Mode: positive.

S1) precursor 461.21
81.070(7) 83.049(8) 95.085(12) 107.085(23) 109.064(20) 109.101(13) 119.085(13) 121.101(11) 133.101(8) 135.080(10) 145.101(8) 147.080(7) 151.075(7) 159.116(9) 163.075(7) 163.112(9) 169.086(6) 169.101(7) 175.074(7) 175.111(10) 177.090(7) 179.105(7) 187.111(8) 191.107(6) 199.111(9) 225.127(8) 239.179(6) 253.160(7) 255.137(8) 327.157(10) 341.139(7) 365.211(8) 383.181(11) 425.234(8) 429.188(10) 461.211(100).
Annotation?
Small ions: 159.116 C12H15+, 145.101 C11H13+, 135.080 C9H11O+, 133.101 C10H13+, 121.101 C9H13+, 119.085 C9H11+, 109.101 C8H13+, 109.064 C7H9O+, 107.085 C8H11+, 95.085 C7H11+, 83.049 C5H7O+, 81.070 C6H9+. No confident formula. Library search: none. Observed at 543 s.

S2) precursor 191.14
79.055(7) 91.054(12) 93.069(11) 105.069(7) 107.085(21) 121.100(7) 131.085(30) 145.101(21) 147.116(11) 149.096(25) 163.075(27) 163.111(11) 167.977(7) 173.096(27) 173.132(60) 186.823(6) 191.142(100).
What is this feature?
Small ions: 147.116 C11H15+, 145.101 C11H13+, 131.085 C10H11+. No confident formula. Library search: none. Observed at 545 s.

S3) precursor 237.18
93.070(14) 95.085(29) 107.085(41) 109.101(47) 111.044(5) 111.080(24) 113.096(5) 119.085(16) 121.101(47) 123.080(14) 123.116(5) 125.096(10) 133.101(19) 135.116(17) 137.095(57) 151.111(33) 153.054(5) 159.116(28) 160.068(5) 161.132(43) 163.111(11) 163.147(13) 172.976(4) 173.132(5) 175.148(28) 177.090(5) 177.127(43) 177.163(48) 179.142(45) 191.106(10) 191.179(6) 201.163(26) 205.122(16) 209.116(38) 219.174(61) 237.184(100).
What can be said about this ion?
No confident formula. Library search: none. Observed at 552 s.

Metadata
Source given for the study: environmental samples
Mass spectrometer: Q Exactive
Material: soil dissolved organic matter
Setting: Amazon rain-forest soil
Method: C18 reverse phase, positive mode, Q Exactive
Extract: solid phase extraction (PPL), methanol
Data set: Soil DOM
Accession: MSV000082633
